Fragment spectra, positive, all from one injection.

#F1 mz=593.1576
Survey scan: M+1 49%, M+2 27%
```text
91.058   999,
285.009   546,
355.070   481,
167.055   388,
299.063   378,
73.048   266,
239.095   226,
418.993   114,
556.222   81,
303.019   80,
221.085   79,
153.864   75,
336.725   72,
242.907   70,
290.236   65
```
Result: Reads as siloxane background ion. It comes off at 138 s.

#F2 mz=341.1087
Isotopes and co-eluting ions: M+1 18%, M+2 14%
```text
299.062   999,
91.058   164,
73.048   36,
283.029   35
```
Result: Reads as siloxane background ion. It comes off at 138 s.

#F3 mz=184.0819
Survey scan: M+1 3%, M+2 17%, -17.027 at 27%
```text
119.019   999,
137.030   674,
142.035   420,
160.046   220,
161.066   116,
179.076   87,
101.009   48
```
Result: Likely magnesium adduct ion: MgC7H14NO3+. It comes off at 138 s.

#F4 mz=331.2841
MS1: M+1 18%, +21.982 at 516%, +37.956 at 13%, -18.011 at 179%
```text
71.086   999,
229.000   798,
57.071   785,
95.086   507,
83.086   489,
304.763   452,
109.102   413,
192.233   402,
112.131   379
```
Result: A weak lead: MG 16:0, C19H38O4, [M+H]+. It comes off at 138 s.
Fragment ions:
57.071 C4H9+
71.086 C5H11+
83.086 C6H11+
95.086 C7H11+
109.102 C8H13+

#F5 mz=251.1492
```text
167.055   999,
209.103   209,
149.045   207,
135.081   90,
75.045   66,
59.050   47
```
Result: Neutral losses: C3H6 to 209.103. It comes off at 138 s.

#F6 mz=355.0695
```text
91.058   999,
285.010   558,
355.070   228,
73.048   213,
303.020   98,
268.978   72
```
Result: Reads as siloxane background ion. It comes off at 139 s.

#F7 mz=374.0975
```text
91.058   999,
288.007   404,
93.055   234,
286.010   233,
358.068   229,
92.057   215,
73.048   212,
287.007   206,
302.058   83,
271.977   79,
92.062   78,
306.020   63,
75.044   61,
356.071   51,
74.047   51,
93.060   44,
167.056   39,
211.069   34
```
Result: Tentative formulas, best first: C15H18F2N3O4S+ (61% of fragment height). The first would be C15H17F2N3O4S as [M+H]+. If C15H18F2N3O4S+: main product ions: 358.068 C14H14F2N3O4S+, 302.058 C15H10F2N3S+, 286.010 C10H6F2N3O3S+, 93.055 C3H9O3+, 91.058 C4H11S+, 75.044 C3H7O2+. It comes off at 139 s.

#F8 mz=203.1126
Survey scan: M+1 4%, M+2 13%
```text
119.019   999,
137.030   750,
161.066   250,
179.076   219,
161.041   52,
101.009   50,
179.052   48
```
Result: Likely magnesium adduct ion: MgC8H19O4+. It comes off at 139 s.

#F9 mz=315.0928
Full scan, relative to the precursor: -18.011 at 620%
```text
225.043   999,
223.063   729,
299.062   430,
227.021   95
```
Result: Reads as siloxane background ion. It comes off at 139 s.

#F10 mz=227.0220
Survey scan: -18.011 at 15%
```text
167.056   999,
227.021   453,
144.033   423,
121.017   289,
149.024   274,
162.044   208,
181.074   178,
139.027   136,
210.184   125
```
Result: Reads as siloxane background ion. It comes off at 139 s.

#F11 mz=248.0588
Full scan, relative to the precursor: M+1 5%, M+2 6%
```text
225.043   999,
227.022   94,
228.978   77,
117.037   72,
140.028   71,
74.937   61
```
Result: Reads as siloxane background ion. This scan alone may not settle the call. It comes off at 139 s.

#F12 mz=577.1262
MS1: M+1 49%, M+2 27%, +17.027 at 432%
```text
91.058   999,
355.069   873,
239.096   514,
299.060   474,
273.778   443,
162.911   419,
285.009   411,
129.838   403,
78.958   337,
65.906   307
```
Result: Reads as siloxane background ion. This scan alone may not settle the call. It comes off at 139 s.

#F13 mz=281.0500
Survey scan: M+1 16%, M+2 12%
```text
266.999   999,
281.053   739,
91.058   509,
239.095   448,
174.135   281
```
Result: Reads as siloxane background ion. This scan alone may not settle the call. It comes off at 140 s.

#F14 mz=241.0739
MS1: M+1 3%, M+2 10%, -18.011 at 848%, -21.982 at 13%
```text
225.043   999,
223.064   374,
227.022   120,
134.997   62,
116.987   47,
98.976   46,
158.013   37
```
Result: Reads as siloxane background ion. It comes off at 140 s.

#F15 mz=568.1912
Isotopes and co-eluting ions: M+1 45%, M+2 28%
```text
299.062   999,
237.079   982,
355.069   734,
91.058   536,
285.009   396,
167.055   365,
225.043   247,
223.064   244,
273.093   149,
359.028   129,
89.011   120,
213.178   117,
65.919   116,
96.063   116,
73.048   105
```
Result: Reads as siloxane background ion. It comes off at 141 s.

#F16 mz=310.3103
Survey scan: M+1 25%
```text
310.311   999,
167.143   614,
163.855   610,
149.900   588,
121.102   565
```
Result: Best ion formula, uncertain: C20H40NO+. It comes off at 142 s.

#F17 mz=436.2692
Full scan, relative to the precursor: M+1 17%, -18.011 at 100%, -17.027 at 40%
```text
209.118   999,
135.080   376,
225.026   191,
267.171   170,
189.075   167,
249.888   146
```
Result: [M+NH4]+ of C24H34O6, probably CC(C)OCC(O)COc1ccc(C(C)(C)c2ccc(OCC(O)CO)cc2)cc1. Likely class: Benzene and substituted derivatives. This scan alone may not settle the call. It comes off at 142 s.
Possible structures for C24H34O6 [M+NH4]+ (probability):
CC(C)OCC(O)COc1ccc(C(C)(C)c2ccc(OCC(O)CO)cc2)cc1 0.73
not listed 0.27
Fragment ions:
135.080 C9H11O+
209.118 C12H17O3+
225.026 C9H7NO6+•

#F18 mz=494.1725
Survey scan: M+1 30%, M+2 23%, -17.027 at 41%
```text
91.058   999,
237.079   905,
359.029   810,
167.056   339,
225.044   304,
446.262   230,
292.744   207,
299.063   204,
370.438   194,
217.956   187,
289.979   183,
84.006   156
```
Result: Reads as siloxane background ion. It comes off at 142 s.

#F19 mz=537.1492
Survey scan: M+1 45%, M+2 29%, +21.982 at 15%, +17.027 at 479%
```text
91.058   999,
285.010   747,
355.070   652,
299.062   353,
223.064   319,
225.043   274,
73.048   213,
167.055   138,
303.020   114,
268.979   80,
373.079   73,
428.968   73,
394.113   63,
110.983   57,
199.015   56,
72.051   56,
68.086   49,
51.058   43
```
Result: Reads as siloxane background ion. It comes off at 143 s.

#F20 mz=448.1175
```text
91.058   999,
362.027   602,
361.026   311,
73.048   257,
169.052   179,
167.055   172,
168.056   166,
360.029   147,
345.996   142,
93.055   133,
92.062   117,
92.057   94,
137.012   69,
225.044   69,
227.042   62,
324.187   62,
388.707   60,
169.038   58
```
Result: Reads as metal adduct ion. It comes off at 143 s.

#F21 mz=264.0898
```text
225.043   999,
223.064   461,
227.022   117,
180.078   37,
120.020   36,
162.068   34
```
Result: Reads as siloxane background ion. It comes off at 143 s.

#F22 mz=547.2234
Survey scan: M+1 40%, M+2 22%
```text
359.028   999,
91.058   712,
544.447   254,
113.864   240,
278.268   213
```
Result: Reads as siloxane background ion. This scan alone may not settle the call. It comes off at 144 s.

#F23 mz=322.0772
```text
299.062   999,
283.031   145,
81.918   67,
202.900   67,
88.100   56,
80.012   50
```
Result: Reads as siloxane background ion. It comes off at 144 s.

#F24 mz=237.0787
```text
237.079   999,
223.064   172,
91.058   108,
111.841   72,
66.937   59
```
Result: [M+Na]+ of C8H14N4OS; a weak lead is Metribuzin, CSc1nnc(C(C)(C)C)c(=O)n1N or something close to it. It comes off at 144 s.
Possible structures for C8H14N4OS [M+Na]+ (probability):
Metribuzin, CSc1nnc(C(C)(C)C)c(=O)n1N 0.48
not listed 0.52
Fragment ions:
91.058 C4H11S+
223.064 C7H12N4NaOS+ (CH2 lost)
237.079 precursor

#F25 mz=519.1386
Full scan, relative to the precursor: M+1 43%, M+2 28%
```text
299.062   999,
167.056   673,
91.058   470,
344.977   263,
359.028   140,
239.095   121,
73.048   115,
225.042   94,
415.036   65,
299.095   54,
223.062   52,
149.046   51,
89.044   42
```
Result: Reads as siloxane background ion. It comes off at 145 s.

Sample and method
Organism or sample type: Homo sapiens
Acquired on: Thermo Scientific Q Exactive Orbitrap
Time: run-in end (before transplantation)
Method: lipidomics positive mode
Material: cerebrospinal fluid
Treatment: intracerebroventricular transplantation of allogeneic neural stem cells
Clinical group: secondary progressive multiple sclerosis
Sample: time group: REND
Project: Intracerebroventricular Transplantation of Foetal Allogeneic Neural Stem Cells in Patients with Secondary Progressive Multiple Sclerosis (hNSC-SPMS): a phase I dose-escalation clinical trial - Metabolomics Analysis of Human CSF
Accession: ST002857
